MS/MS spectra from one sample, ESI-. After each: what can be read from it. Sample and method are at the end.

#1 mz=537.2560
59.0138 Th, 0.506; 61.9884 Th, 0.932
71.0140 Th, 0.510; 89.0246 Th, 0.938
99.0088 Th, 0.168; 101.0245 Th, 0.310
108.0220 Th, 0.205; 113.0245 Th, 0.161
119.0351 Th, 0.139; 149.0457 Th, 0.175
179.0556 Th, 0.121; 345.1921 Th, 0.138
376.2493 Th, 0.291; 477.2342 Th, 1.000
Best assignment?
Fragments: 477.2342 C22H37O11-, 149.0457 C5H9O5-, 101.0245 C4H5O3-, 89.0246 C3H5O3-, 71.0140 C3H3O2-, 59.0138 C2H3O2-. Ion formula probably C24H41O13-. Estimated probability 0.85. Collision energy 27.5.

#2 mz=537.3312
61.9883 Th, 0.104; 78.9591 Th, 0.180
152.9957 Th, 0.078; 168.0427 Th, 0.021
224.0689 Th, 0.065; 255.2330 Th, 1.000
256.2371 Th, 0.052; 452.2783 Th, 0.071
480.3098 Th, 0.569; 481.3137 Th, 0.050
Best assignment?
Ion formula probably C25H50N2O8P-. Class: Glycerophospholipids. Estimated probability 0.84. Collision energy 27.5.

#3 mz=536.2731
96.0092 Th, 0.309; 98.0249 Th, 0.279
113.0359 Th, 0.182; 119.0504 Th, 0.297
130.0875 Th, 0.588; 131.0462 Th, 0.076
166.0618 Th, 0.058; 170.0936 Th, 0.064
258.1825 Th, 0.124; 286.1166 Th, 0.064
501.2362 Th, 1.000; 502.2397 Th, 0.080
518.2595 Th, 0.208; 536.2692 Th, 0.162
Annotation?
Assigned ions: 501.2362 C25H33N4O7-, 130.0875 C6H12NO2-, 119.0504 C8H7O-, 96.0092 C4H2NO2-. Ion formula probably C25H38N5O8-. Estimated probability 0.81. Collision energy 27.5.

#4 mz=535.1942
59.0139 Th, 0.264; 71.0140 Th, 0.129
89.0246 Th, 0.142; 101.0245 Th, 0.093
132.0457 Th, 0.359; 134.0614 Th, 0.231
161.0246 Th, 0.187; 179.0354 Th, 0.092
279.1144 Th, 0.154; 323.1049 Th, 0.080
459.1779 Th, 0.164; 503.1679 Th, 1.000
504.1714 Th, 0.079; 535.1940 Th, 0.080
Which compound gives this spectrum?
C25H31N2O11-; most likely C25H32N2O11 as [M-H]-. No structure assigned. Estimated probability 0.89. Collision energy 27.5.

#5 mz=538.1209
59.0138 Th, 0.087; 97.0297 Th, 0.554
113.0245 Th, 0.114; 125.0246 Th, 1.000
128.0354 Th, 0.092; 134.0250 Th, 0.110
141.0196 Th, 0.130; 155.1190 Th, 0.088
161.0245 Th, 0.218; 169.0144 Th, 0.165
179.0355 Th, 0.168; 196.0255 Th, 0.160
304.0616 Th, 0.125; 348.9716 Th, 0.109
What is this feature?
Assigned ions: 179.0355 C9H7O4-, 161.0245 C9H5O3-, 125.0246 C6H5O3-, 97.0297 C5H5O2-. C23H24NO14-; most likely C23H25NO14 as [M-H]-. No structure assigned. Estimated probability 0.73. Collision energy 27.5.

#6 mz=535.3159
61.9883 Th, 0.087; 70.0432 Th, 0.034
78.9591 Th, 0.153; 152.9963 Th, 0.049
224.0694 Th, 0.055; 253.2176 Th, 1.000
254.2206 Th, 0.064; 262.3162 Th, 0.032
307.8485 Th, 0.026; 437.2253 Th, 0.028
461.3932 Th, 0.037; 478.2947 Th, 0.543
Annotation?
Ranked ion formulas (unconfirmed): C25H48N2O8P-, score 0.11. Collision energy 27.5.

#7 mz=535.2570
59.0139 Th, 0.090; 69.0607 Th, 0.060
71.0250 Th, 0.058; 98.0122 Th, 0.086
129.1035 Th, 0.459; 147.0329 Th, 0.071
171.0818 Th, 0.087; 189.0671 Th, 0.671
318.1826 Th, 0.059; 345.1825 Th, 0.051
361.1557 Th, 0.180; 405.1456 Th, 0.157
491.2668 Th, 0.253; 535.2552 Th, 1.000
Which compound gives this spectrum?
Ranked ion formulas (unconfirmed): C29H35N4O6-, score 0.08. Small ions: 129.1035 C6H13N2O-, 71.0250 C2H3N2O-, 59.0139 C2H3O2-. Collision energy 27.5.

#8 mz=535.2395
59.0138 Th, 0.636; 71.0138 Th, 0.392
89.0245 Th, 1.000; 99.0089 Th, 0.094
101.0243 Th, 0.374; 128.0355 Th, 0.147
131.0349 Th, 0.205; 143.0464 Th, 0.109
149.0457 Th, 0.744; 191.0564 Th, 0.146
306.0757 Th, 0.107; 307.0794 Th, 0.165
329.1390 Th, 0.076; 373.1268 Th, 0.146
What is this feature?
Peaks explained: 149.0457 C5H9O5-, 89.0245 C3H5O3-, 71.0138 C3H3O2-, 59.0138 C2H3O2-. C24H39O13-; most likely C24H40O13 as [M-H]-. No structure assigned. Estimated probability 0.80. Collision energy 27.5.
